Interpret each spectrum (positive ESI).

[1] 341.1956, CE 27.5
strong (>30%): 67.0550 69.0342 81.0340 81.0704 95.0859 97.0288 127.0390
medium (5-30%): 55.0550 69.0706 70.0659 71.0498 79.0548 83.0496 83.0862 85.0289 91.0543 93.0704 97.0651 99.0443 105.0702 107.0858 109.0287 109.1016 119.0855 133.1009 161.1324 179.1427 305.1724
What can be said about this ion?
Mass differences fit C6H10O5 to 179.1427, C6H12O6 to 161.1324. Small ions: 161.1324 C12H17+, 133.1009 C10H13+, 127.0390 C6H7O3+, 119.0855 C9H11+, 109.1016 C8H13+, 109.0287 C6H5O2+, 107.0858 C8H11+, 105.0702 C8H9+, 99.0443 C5H7O2+, 97.0651 C6H9O+, 97.0288 C5H5O2+, 95.0859 C7H11+, 93.0704 C7H9+, 91.0543 C7H7+, 85.0289 C4H5O2+, 83.0862 C6H11+, 83.0496 C5H7O+, 81.0704 C6H9+, 81.0340 C5H5O+, 79.0548 C6H7+. Possible markers: 91.0543 (benzyl or tropylium). No formula scored well. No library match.

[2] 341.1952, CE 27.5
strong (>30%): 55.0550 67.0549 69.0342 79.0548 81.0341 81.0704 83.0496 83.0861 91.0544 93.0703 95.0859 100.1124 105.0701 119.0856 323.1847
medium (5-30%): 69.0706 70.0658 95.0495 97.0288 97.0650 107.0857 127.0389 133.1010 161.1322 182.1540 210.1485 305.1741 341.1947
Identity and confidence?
Mass differences fit H2O to 323.1847, 2 H2O to 305.1741, C6H12O6 to 161.1322. Small ions: 161.1322 C12H17+, 133.1010 C10H13+, 127.0389 C6H7O3+, 119.0856 C9H11+, 107.0857 C8H11+, 105.0701 C8H9+, 100.1124 C6H14N+, 97.0650 C6H9O+, 97.0288 C5H5O2+, 95.0859 C7H11+, 95.0495 C6H7O+, 93.0703 C7H9+, 91.0544 C7H7+, 83.0861 C6H11+, 83.0496 C5H7O+, 81.0704 C6H9+, 81.0341 C5H5O+, 79.0548 C6H7+. Possible markers: 91.0544 (benzyl or tropylium). No formula scored well. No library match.

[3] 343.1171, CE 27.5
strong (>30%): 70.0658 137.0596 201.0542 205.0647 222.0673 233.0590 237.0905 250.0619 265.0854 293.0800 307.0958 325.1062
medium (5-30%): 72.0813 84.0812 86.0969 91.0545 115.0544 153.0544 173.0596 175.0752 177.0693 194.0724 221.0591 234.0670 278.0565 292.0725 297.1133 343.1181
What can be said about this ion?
Mass differences fit 2 H2O to 307.0958, CH2O2 to 297.1133. Small ions: 153.0544 C8H9O3+, 115.0544 C9H7+, 91.0545 C7H7+, 86.0969 C5H12N+, 84.0812 C5H10N+, 72.0813 C4H10N+. Possible markers: 91.0545 (benzyl or tropylium), 86.0969 (leucine or isoleucine immonium), 84.0812 (lysine or pipecolate immonium). No formula scored well. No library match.

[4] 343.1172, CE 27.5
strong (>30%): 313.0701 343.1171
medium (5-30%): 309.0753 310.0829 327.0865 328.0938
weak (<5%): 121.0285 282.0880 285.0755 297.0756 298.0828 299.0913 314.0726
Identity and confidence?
C19H19O6+; most likely C19H18O6 as [M+H]+. No structure assigned. Likely class: Flavonoids. Confidence 0.95.
Structure candidates for C19H18O6 [M+H]+, most likely first: zapotin, COc1cccc(OC)c1-c1cc(=O)c2c(OC)c(OC)ccc2o1 (11%) | other (89%)
Assigned peaks: m/z 343.1171 C19H19O6+ precursor | m/z 328.0938 C18H16O6+• | m/z 327.0865 C18H15O6+ (loss of CH4) | m/z 313.0701 C17H13O6+ (loss of C2H6) | m/z 310.0829 C18H14O5+• | m/z 309.0753 C18H13O5+ (loss of CH6O) | m/z 299.0913 C17H15O5+ (loss of C2H4O) | m/z 297.0756 C17H13O5+ (loss of C2H6O) | m/z 285.0755 C16H13O5+ (loss of C3H6O) | m/z 121.0285 C7H5O2+

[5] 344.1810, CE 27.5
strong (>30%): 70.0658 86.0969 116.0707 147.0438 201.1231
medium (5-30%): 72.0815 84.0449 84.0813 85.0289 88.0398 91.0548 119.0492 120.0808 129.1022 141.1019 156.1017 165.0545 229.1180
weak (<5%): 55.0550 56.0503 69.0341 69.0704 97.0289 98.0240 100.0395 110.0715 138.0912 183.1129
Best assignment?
[M+H]+ of C15H25N3O6; a weak lead is Asp-Leu-Pro, CC(C)CC(NC(=O)C(N)CC(=O)O)C(=O)N1CCCC1C(=O)O or something close to it. Likely class: Carboxylic acids and derivatives. Confidence 0.50.
Structure candidates for C15H25N3O6 [M+H]+, most likely first: Asp-Ile-Pro, CCC(C)C(NC(=O)C(N)CC(=O)O)C(=O)N1CCCC1C(=O)O (6%) | Asp-Leu-Pro, CC(C)CC(NC(=O)C(N)CC(=O)O)C(=O)N1CCCC1C(=O)O (4%) | other (90%)
Assigned peaks: m/z 229.1180 C10H17N2O4+ (loss of C5H9NO2) | m/z 201.1231 C9H17N2O3+ (loss of C6H9NO3) | m/z 183.1129 C9H15N2O2+ (loss of C6H11NO4) | m/z 165.0545 C9H9O3+ (loss of C6H17N3O3) | m/z 156.1017 C8H14NO2+ (loss of C7H12N2O4) | m/z 147.0438 C9H7O2+ (loss of C6H19N3O4) | m/z 141.1019 C7H13N2O+ | m/z 129.1022 C6H13N2O+ | m/z 120.0808 C8H10N+ | m/z 119.0492 C8H7O+ | m/z 116.0707 C5H10NO2+ | m/z 91.0548 C7H7+ | m/z 88.0398 C3H6NO2+ | m/z 86.0969 C5H12N+ | m/z 85.0289 C4H5O2+ | m/z 84.0813 C5H10N+ | m/z 84.0449 C4H6NO+ | m/z 72.0815 C4H10N+ | m/z 70.0658 C4H8N+ | m/z 69.0704 C5H9+ | m/z 56.0503 C3H6N+

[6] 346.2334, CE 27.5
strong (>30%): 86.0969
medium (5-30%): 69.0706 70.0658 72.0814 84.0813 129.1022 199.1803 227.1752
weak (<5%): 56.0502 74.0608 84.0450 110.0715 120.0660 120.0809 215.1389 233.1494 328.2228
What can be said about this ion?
[M+H]+ of C16H31N3O5; a weak lead is Leu-Leu-Thr, CC(C)CC(N)C(=O)NC(CC(C)C)C(=O)NC(C(=O)O)C(C)O or something close to it. Confidence 0.51.
Assigned peaks: m/z 227.1752 C12H23N2O2+ (loss of C4H9NO3) | m/z 215.1389 C10H19N2O3+ (loss of C6H13NO2) | m/z 199.1803 C11H23N2O+ (loss of C5H9NO4) | m/z 129.1022 C6H13N2O+ | m/z 120.0809 C8H10N+ | m/z 86.0969 C5H12N+ | m/z 84.0813 C5H10N+ | m/z 72.0814 C4H10N+ | m/z 70.0658 C4H8N+ | m/z 69.0706 C5H9+

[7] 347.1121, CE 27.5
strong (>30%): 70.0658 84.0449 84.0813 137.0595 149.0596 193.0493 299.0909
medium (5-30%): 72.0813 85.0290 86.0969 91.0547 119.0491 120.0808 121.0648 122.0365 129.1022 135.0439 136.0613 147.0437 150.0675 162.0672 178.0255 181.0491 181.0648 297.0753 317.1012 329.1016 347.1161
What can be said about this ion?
Mass differences fit H2O to 329.1016. Small ions: 129.1022 C6H13N2O+, 121.0648 C8H9O+, 120.0808 C8H10N+, 91.0547 C7H7+, 86.0969 C5H12N+, 85.0290 C4H5O2+, 84.0813 C5H10N+, 84.0449 C4H6NO+, 72.0813 C4H10N+, 70.0658 C4H8N+. Possible markers: 91.0547 (benzyl or tropylium), 86.0969 (leucine or isoleucine immonium), 84.0813 (lysine or pipecolate immonium). No formula scored well. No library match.

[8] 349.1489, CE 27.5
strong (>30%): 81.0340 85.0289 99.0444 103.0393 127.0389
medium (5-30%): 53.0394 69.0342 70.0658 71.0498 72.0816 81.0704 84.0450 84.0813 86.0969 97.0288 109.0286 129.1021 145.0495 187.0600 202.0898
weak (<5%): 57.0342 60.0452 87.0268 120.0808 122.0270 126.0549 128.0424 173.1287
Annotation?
Small ions: 129.1021 C6H13N2O+, 127.0389 C6H7O3+, 109.0286 C6H5O2+, 103.0393 C4H7O3+, 99.0444 C5H7O2+, 97.0288 C5H5O2+, 86.0969 C5H12N+, 85.0289 C4H5O2+, 84.0813 C5H10N+, 84.0450 C4H6NO+, 81.0704 C6H9+, 81.0340 C5H5O+, 71.0498 C4H7O+. Possible markers: 84.0450 (glutamate or glutamine fragment). No formula scored well. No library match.

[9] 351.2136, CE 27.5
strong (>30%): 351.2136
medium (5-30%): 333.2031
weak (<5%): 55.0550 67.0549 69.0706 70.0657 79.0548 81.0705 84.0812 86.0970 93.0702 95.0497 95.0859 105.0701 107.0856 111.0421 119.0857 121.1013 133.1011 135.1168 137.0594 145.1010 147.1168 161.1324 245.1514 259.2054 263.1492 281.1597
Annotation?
Mass differences fit H2O to 333.2031. Small ions: 161.1324 C12H17+, 147.1168 C11H15+, 145.1010 C11H13+, 135.1168 C10H15+, 133.1011 C10H13+, 121.1013 C9H13+, 119.0857 C9H11+, 107.0856 C8H11+, 105.0701 C8H9+, 95.0859 C7H11+, 95.0497 C6H7O+, 93.0702 C7H9+, 86.0970 C5H12N+, 84.0812 C5H10N+, 81.0705 C6H9+, 79.0548 C6H7+, 70.0657 C4H8N+. Possible markers: 84.0812 (lysine or pipecolate immonium), 70.0657 (proline immonium). No formula scored well. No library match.

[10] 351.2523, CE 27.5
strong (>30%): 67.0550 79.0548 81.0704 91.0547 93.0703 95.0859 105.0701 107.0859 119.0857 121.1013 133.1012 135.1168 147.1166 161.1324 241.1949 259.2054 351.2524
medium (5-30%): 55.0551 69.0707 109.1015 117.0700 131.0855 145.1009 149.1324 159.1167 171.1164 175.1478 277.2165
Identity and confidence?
C21H35O4+; most likely C21H34O4 as [M+H]+. No structure assigned. Confidence 0.93.
Assigned peaks: m/z 351.2524 C21H35O4+ precursor | m/z 277.2165 C18H29O2+ (loss of C3H6O2) | m/z 259.2054 C18H27O+ (loss of C3H8O3) | m/z 241.1949 C18H25+ (loss of C3H10O4) | m/z 175.1478 C13H19+ (loss of C8H16O4) | m/z 171.1164 C13H15+ (loss of C8H20O4) | m/z 161.1324 C12H17+ (loss of C9H18O4) | m/z 159.1167 C12H15+ (loss of C9H20O4) | m/z 149.1324 C11H17+ | m/z 147.1166 C11H15+ | m/z 145.1009 C11H13+ | m/z 135.1168 C10H15+ | m/z 133.1012 C10H13+ | m/z 131.0855 C10H11+ | m/z 121.1013 C9H13+ | m/z 119.0857 C9H11+ | m/z 117.0700 C9H9+ | m/z 109.1015 C8H13+ | m/z 107.0859 C8H11+ | m/z 105.0701 C8H9+ | m/z 95.0859 C7H11+ | m/z 93.0703 C7H9+ | m/z 91.0547 C7H7+ | m/z 81.0704 C6H9+ | m/z 79.0548 C6H7+ | m/z 69.0707 C5H9+ | m/z 67.0550 C5H7+ | m/z 55.0551 C4H7+

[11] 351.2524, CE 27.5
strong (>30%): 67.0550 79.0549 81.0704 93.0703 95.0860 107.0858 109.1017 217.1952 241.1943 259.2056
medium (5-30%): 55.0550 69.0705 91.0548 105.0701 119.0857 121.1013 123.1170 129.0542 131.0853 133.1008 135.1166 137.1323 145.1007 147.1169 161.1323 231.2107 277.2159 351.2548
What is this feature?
A weak lead: MG 18:3;O, C21H36O5, [M+H-H2O]+. Confidence 0.63.
Assigned peaks: m/z 351.2548 C21H35O4+ precursor | m/z 277.2159 C18H29O2+ (loss of C3H6O2) | m/z 259.2056 C18H27O+ (loss of C3H8O3) | m/z 231.2107 C17H27+ (loss of C4H8O4) | m/z 217.1952 C16H25+ (loss of C5H10O4) | m/z 161.1323 C12H17+ (loss of C9H18O4) | m/z 147.1169 C11H15+ | m/z 145.1007 C11H13+ | m/z 137.1323 C10H17+ | m/z 135.1166 C10H15+ | m/z 133.1008 C10H13+ | m/z 131.0853 C10H11+ | m/z 129.0542 C6H9O3+ | m/z 123.1170 C9H15+ | m/z 121.1013 C9H13+ | m/z 119.0857 C9H11+ | m/z 109.1017 C8H13+ | m/z 107.0858 C8H11+ | m/z 105.0701 C8H9+ | m/z 95.0860 C7H11+ | m/z 93.0703 C7H9+ | m/z 91.0548 C7H7+ | m/z 81.0704 C6H9+ | m/z 79.0549 C6H7+ | m/z 69.0705 C5H9+ | m/z 67.0550 C5H7+ | m/z 55.0550 C4H7+

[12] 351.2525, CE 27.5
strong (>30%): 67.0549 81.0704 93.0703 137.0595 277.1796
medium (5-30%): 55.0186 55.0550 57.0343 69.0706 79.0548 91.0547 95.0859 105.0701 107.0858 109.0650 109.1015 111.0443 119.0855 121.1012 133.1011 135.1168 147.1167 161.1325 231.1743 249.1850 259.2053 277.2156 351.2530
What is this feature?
A weak lead: MG 18:4, C21H34O4, [M+H]+. Confidence 0.52.
Assigned peaks: m/z 351.2530 C21H35O4+ precursor | m/z 277.2156 C18H29O2+ (loss of C3H6O2) | m/z 277.1796 C17H25O3+ (loss of C4H10O) | m/z 259.2053 C18H27O+ (loss of C3H8O3) | m/z 249.1850 C16H25O2+ (loss of C5H10O2) | m/z 231.1743 C16H23O+ (loss of C5H12O3) | m/z 161.1325 C12H17+ (loss of C9H18O4) | m/z 147.1167 C11H15+ | m/z 137.0595 C8H9O2+ | m/z 135.1168 C10H15+ | m/z 133.1011 C10H13+ | m/z 121.1012 C9H13+ | m/z 119.0855 C9H11+ | m/z 111.0443 C6H7O2+ | m/z 109.1015 C8H13+ | m/z 109.0650 C7H9O+ | m/z 107.0858 C8H11+ | m/z 105.0701 C8H9+ | m/z 95.0859 C7H11+ | m/z 93.0703 C7H9+ | m/z 91.0547 C7H7+ | m/z 81.0704 C6H9+ | m/z 79.0548 C6H7+ | m/z 69.0706 C5H9+ | m/z 67.0549 C5H7+ | m/z 57.0343 C3H5O+ | m/z 55.0550 C4H7+ | m/z 55.0186 C3H3O+

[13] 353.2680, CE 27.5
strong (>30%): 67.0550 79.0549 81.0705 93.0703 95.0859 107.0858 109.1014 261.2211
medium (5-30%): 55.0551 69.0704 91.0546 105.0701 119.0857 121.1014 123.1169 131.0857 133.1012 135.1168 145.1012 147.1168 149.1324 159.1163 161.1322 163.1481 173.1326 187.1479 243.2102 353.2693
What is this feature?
A weak lead: MG 18:3, C21H36O4, [M+H]+. Confidence 0.57.
Assigned peaks: m/z 353.2693 C21H37O4+ precursor | m/z 261.2211 C18H29O+ (loss of C3H8O3) | m/z 243.2102 C18H27+ (loss of C3H10O4) | m/z 187.1479 C14H19+ (loss of C7H18O4) | m/z 173.1326 C13H17+ (loss of C8H20O4) | m/z 163.1481 C12H19+ (loss of C9H18O4) | m/z 161.1322 C12H17+ (loss of C9H20O4) | m/z 159.1163 C12H15+ (loss of C9H22O4) | m/z 149.1324 C11H17+ | m/z 147.1168 C11H15+ | m/z 145.1012 C11H13+ | m/z 135.1168 C10H15+ | m/z 133.1012 C10H13+ | m/z 131.0857 C10H11+ | m/z 123.1169 C9H15+ | m/z 121.1014 C9H13+ | m/z 119.0857 C9H11+ | m/z 109.1014 C8H13+ | m/z 107.0858 C8H11+ | m/z 105.0701 C8H9+ | m/z 95.0859 C7H11+ | m/z 93.0703 C7H9+ | m/z 91.0546 C7H7+ | m/z 81.0705 C6H9+ | m/z 79.0549 C6H7+ | m/z 69.0704 C5H9+ | m/z 67.0550 C5H7+ | m/z 55.0551 C4H7+

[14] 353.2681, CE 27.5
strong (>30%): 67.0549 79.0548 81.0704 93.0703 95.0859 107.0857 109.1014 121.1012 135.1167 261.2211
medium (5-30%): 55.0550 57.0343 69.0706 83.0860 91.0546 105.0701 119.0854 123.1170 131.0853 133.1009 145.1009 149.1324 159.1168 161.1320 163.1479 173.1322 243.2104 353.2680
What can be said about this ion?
A weak lead: MG 18:3, C21H36O4, [M+H]+. Confidence 0.57.
Assigned peaks: m/z 353.2680 C21H37O4+ precursor | m/z 261.2211 C18H29O+ (loss of C3H8O3) | m/z 243.2104 C18H27+ (loss of C3H10O4) | m/z 173.1322 C13H17+ (loss of C8H20O4) | m/z 163.1479 C12H19+ (loss of C9H18O4) | m/z 161.1320 C12H17+ (loss of C9H20O4) | m/z 159.1168 C12H15+ (loss of C9H22O4) | m/z 149.1324 C11H17+ | m/z 145.1009 C11H13+ | m/z 135.1167 C10H15+ | m/z 133.1009 C10H13+ | m/z 131.0853 C10H11+ | m/z 123.1170 C9H15+ | m/z 121.1012 C9H13+ | m/z 119.0854 C9H11+ | m/z 109.1014 C8H13+ | m/z 107.0857 C8H11+ | m/z 105.0701 C8H9+ | m/z 95.0859 C7H11+ | m/z 93.0703 C7H9+ | m/z 91.0546 C7H7+ | m/z 83.0860 C6H11+ | m/z 81.0704 C6H9+ | m/z 79.0548 C6H7+ | m/z 69.0706 C5H9+ | m/z 67.0549 C5H7+ | m/z 57.0343 C3H5O+ | m/z 55.0550 C4H7+

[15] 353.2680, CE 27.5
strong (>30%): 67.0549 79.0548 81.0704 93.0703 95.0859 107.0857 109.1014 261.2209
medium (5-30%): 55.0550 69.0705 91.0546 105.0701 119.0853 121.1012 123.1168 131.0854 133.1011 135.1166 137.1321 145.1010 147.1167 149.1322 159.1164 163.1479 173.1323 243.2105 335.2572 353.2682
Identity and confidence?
A weak lead: MG 18:3, C21H36O4, [M+H]+. Confidence 0.57.
Assigned peaks: m/z 353.2682 C21H37O4+ precursor | m/z 261.2209 C18H29O+ (loss of C3H8O3) | m/z 243.2105 C18H27+ (loss of C3H10O4) | m/z 173.1323 C13H17+ (loss of C8H20O4) | m/z 163.1479 C12H19+ (loss of C9H18O4) | m/z 159.1164 C12H15+ (loss of C9H22O4) | m/z 149.1322 C11H17+ | m/z 147.1167 C11H15+ | m/z 145.1010 C11H13+ | m/z 137.1321 C10H17+ | m/z 135.1166 C10H15+ | m/z 133.1011 C10H13+ | m/z 131.0854 C10H11+ | m/z 123.1168 C9H15+ | m/z 121.1012 C9H13+ | m/z 119.0853 C9H11+ | m/z 109.1014 C8H13+ | m/z 107.0857 C8H11+ | m/z 105.0701 C8H9+ | m/z 95.0859 C7H11+ | m/z 93.0703 C7H9+ | m/z 91.0546 C7H7+ | m/z 81.0704 C6H9+ | m/z 79.0548 C6H7+ | m/z 69.0705 C5H9+ | m/z 67.0549 C5H7+ | m/z 55.0550 C4H7+

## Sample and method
Source given for the study: Polygonatum cyrtonema
MS platform: Q Exactive
Study: Reference metabolome of Polygonatum cyrtonema, several tissues, redundant spectra removed
